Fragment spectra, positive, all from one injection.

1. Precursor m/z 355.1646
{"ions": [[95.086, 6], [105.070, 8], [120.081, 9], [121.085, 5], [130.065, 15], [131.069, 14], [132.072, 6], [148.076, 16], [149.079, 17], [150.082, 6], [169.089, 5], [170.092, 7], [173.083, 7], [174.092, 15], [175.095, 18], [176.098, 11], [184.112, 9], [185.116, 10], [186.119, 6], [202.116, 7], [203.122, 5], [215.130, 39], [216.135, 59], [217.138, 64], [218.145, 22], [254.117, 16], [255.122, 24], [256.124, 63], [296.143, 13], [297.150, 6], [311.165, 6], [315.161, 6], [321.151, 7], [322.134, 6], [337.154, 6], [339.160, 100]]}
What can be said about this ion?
Ion formula C20H23N2O4+; adduct and structure open. A better scan would help confirm this. Some main peaks are unassigned, so the spectrum may be mixed. RT = 812 s

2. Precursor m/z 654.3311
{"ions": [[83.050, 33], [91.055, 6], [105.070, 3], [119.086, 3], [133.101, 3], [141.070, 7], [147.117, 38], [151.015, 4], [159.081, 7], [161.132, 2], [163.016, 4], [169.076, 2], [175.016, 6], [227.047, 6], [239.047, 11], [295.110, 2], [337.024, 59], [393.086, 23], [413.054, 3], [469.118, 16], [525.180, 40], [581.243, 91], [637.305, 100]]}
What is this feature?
Tentatively CC(C)(C)c1ccc(OP2(=O)OCC3(CO2)COP(=O)(Oc2ccc(C(C)(C)C)cc2C(C)(C)C)OC3)c(C(C)(C)C)c1 (C33H50O8P2, [M+NH4]+). Likely class: Organic phosphoric acids and derivatives. Confidence 0.65. RT = 812 s.
Chance of each structure for C33H50O8P2 [M+NH4]+: 0.65 CC(C)(C)c1ccc(OP2(=O)OCC3(CO2)COP(=O)(Oc2ccc(C(C)(C)C)cc2C(C)(C)C)OC3)c(C(C)(C)C)c1 | 0.35 none of these
Annotated peaks: 83.050 = C5H7O+ | 91.055 = C7H7+ | 141.070 = C11H9+ | 147.117 = C11H15+ | 159.081 = C11H11O+ | 175.016 = C6H8O4P+ | 227.047 = C10H12O4P+ | 239.047 = C11H12O4P+ | 393.086 = C15H23O8P2+ | 469.118 = C21H27O8P2+ | 525.180 = C25H35O8P2+ | 581.243 = C29H43O8P2+ (C4H11N lost) | 637.305 = C33H51O8P2+ (NH3 lost)

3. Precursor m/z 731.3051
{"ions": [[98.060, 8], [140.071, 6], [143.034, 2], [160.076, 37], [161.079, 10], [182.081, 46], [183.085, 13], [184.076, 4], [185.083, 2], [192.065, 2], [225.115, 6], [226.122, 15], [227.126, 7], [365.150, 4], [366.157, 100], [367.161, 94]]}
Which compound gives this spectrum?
Ion formula probably C40H44N4NaO8+. This ion alone may not settle the call. Confidence 0.89. RT = 813 s.
Annotated peaks: 98.060 = C5H8NO+ | 140.071 = C7H10NO2+ | 160.076 = C10H10NO+ | 182.081 = C9H12NO3+ | 225.115 = C13H13N4+ | 365.150 = C21H21N2O4+

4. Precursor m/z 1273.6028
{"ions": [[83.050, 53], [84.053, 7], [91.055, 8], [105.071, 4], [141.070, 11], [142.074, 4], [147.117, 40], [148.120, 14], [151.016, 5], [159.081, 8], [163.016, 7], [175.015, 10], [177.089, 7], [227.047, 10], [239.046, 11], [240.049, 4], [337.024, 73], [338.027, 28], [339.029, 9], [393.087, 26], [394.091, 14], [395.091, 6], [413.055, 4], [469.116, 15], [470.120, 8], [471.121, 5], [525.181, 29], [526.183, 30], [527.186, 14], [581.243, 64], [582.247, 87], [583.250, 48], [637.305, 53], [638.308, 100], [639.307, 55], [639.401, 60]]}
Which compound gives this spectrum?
The ion at 637.305 would be the monomer if this is a proton-bound dimer. By mass alone: 159.081 C11H11O+, 147.117 C11H15+, 141.070 C11H9+, 91.055 C7H7+, 83.050 C5H7O+. RT = 815 s

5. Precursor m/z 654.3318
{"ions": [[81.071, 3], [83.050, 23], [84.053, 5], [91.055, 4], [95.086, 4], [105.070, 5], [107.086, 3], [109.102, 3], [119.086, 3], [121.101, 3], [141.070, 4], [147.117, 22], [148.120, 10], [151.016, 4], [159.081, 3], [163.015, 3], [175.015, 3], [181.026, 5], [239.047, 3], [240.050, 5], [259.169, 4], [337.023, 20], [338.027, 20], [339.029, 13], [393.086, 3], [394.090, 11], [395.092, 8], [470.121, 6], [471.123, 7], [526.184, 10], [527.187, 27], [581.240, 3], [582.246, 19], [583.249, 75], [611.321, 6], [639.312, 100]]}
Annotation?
Ion formula probably C33H54NO8P2+. A better scan would help confirm this. RT = 816 s

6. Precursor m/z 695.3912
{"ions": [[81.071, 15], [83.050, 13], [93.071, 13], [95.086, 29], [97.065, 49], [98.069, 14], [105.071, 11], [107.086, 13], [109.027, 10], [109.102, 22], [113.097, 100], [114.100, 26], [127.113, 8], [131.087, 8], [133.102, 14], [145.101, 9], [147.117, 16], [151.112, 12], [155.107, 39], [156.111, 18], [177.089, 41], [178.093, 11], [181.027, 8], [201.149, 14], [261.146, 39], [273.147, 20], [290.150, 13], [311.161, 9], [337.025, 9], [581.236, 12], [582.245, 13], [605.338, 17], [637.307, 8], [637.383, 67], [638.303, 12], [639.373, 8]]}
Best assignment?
By mass alone: 155.107 C9H15O2+, 151.112 C10H15O+, 147.117 C11H15+, 133.102 C10H13+, 113.097 C7H13O+, 109.102 C8H13+, 107.086 C8H11+, 105.071 C8H9+, 97.065 C6H9O+, 95.086 C7H11+. RT = 817 s

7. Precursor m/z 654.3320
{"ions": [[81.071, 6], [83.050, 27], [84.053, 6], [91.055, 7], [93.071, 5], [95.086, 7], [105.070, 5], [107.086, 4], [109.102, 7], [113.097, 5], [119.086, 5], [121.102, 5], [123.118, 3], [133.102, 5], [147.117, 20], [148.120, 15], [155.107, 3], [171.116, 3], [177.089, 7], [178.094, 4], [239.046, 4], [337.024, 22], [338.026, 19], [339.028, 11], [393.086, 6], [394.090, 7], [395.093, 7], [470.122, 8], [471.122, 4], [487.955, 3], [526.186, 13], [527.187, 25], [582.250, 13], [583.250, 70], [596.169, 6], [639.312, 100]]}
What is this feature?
Ion formula probably C33H54NO8P2+. A better scan would help confirm this. RT = 818 s

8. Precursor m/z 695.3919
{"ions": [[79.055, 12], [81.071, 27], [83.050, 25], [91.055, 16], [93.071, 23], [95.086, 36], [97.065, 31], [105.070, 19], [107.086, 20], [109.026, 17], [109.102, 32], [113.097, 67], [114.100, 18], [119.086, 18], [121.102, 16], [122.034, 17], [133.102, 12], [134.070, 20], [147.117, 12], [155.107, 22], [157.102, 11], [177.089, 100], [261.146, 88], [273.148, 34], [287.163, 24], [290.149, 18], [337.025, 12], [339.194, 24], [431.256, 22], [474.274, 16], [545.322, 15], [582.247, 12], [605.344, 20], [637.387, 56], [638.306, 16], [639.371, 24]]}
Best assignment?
By mass alone: 157.102 C12H13+, 155.107 C9H15O2+, 147.117 C11H15+, 133.102 C10H13+, 121.102 C9H13+, 119.086 C9H11+, 113.097 C7H13O+, 109.102 C8H13+, 107.086 C8H11+, 105.070 C8H9+, 97.065 C6H9O+, 95.086 C7H11+, 93.071 C7H9+, 91.055 C7H7+, 83.050 C5H7O+. Often a marker: 91.055 (benzyl or tropylium); isomers are possible. Formula candidates: C42H56NaO7+ (score 0.15, explains 92%). RT = 818 s

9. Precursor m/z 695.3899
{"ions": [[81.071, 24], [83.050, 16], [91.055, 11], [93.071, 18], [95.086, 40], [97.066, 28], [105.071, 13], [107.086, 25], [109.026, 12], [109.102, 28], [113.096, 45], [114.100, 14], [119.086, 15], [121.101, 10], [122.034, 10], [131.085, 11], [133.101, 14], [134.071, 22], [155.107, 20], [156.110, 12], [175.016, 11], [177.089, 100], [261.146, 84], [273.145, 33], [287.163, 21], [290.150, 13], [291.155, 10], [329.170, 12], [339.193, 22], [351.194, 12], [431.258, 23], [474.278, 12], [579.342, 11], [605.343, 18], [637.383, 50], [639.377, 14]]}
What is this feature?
By mass alone: 155.107 C9H15O2+, 133.101 C10H13+, 121.101 C9H13+, 119.086 C9H11+, 113.096 C7H13O+, 109.102 C8H13+, 107.086 C8H11+, 105.071 C8H9+, 95.086 C7H11+, 91.055 C7H7+. RT = 819 s

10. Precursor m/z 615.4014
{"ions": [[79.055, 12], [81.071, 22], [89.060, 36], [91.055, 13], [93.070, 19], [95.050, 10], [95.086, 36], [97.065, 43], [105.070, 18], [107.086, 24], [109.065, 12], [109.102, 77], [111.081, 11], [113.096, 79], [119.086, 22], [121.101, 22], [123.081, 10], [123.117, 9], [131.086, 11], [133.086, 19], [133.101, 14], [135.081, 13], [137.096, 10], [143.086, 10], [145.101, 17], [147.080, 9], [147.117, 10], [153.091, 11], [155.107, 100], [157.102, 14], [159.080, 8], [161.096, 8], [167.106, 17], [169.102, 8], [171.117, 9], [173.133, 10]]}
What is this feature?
C40H55O5+; most likely C40H54O5 as [M+H]+. No structure assigned. Confidence 0.75. RT = 821 s.
Annotated peaks: 79.055 = C6H7+ | 81.071 = C6H9+ | 91.055 = C7H7+ | 93.070 = C7H9+ | 95.050 = C6H7O+ | 95.086 = C7H11+ | 97.065 = C6H9O+ | 105.070 = C8H9+ | 107.086 = C8H11+ | 109.065 = C7H9O+ | 109.102 = C8H13+ | 111.081 = C7H11O+ | 113.096 = C7H13O+ | 119.086 = C9H11+ | 121.101 = C9H13+ | 123.081 = C8H11O+ | 123.117 = C9H15+ | 131.086 = C10H11+ | 133.101 = C10H13+ | 135.081 = C9H11O+ | 137.096 = C9H13O+ | 143.086 = C11H11+ | 145.101 = C11H13+ | 147.080 = C10H11O+ | 147.117 = C11H15+ | 153.091 = C9H13O2+ | 155.107 = C9H15O2+ | 157.102 = C12H13+ | 159.080 = C11H11O+ | 161.096 = C11H13O+ | 167.106 = C10H15O2+ | 169.102 = C13H13+ | 171.117 = C13H15+ | 173.133 = C13H17+

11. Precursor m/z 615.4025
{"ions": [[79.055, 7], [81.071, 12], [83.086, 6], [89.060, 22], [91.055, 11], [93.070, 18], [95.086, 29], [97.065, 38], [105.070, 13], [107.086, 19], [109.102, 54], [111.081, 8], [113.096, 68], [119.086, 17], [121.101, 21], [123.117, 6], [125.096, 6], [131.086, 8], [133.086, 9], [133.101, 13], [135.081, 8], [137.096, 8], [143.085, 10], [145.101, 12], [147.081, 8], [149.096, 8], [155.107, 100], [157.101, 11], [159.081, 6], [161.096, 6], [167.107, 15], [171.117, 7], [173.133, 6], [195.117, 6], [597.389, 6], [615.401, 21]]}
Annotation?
C40H55O5+; most likely C40H54O5 as [M+H]+. No structure assigned. Confidence 0.76. RT = 822 s.
Annotated peaks: 79.055 = C6H7+ | 81.071 = C6H9+ | 83.086 = C6H11+ | 91.055 = C7H7+ | 93.070 = C7H9+ | 95.086 = C7H11+ | 97.065 = C6H9O+ | 105.070 = C8H9+ | 107.086 = C8H11+ | 109.102 = C8H13+ | 111.081 = C7H11O+ | 113.096 = C7H13O+ | 119.086 = C9H11+ | 121.101 = C9H13+ | 123.117 = C9H15+ | 125.096 = C8H13O+ | 131.086 = C10H11+ | 133.101 = C10H13+ | 135.081 = C9H11O+ | 137.096 = C9H13O+ | 143.085 = C11H11+ | 145.101 = C11H13+ | 147.081 = C10H11O+ | 149.096 = C10H13O+ | 155.107 = C9H15O2+ | 157.101 = C12H13+ | 159.081 = C11H11O+ | 161.096 = C11H13O+ | 167.107 = C10H15O2+ | 171.117 = C13H15+ | 173.133 = C13H17+ | 195.117 = C15H15+ | 615.401 = C40H55O5+ (precursor)

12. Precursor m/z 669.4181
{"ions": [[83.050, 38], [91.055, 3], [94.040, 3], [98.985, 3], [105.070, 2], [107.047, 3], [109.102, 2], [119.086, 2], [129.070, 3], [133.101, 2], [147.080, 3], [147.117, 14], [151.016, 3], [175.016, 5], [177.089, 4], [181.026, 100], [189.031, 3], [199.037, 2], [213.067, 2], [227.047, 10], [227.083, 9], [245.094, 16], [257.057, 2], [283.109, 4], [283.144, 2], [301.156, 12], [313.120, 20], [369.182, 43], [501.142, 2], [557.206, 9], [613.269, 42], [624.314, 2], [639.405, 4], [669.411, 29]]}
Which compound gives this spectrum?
By mass alone: 147.117 C11H15+, 83.050 C5H7O+. RT = 827 s

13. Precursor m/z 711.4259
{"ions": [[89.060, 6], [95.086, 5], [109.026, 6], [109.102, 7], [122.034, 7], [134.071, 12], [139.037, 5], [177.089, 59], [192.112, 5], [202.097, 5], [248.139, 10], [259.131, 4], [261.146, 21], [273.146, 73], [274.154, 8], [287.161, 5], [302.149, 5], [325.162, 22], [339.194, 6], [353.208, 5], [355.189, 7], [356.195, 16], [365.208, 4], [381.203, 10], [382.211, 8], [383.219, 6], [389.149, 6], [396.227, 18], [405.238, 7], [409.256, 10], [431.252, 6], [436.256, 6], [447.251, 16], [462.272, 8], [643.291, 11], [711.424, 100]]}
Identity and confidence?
By mass alone: 109.102 C8H13+, 95.086 C7H11+, 89.060 C4H9O2+. RT = 827 s

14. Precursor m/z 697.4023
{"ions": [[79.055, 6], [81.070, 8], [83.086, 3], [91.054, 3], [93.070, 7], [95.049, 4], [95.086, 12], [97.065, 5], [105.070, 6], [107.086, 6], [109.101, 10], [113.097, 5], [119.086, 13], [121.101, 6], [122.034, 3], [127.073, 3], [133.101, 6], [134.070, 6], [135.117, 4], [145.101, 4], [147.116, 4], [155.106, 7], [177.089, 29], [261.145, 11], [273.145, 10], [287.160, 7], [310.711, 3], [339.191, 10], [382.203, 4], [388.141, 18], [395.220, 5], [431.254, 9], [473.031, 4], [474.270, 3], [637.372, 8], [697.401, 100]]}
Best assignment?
By mass alone: 145.101 C11H13+, 135.117 C10H15+, 133.101 C10H13+, 121.101 C9H13+, 119.086 C9H11+, 113.097 C7H13O+, 109.101 C8H13+, 107.086 C8H11+, 105.070 C8H9+, 97.065 C6H9O+, 95.086 C7H11+, 95.049 C6H7O+, 93.070 C7H9+, 91.054 C7H7+, 83.086 C6H11+, 81.070 C6H9+, 79.055 C6H7+. RT = 827 s

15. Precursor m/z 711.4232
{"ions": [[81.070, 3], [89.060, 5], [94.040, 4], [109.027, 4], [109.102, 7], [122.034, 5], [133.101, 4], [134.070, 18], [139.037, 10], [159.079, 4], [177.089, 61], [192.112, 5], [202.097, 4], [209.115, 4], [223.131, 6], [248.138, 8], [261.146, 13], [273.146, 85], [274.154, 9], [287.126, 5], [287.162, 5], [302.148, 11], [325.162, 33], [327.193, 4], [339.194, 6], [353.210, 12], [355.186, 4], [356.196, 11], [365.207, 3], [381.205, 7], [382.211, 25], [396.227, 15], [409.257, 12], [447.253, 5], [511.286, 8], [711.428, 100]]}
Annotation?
By mass alone: 109.102 C8H13+, 89.060 C4H9O2+. RT = 828 s

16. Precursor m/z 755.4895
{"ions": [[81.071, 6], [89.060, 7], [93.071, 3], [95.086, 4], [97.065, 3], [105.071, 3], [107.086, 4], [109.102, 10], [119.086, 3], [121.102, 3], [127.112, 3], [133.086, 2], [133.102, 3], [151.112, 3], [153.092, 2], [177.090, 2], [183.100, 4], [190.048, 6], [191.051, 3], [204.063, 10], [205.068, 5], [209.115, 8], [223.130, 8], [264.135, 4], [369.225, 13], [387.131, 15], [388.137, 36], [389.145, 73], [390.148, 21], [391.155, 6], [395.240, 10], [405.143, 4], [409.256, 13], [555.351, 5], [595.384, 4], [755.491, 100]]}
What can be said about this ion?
By mass alone: 109.102 C8H13+, 107.086 C8H11+, 95.086 C7H11+, 89.060 C4H9O2+. RT = 829 s

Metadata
Organism listed for the study: Streptomyces
Mass spectrometer: Q Exactive
Study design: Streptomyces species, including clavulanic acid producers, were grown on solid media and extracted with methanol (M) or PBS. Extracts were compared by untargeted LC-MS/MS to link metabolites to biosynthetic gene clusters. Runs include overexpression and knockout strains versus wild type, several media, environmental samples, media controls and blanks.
Sample metadata: extract: methanol
Data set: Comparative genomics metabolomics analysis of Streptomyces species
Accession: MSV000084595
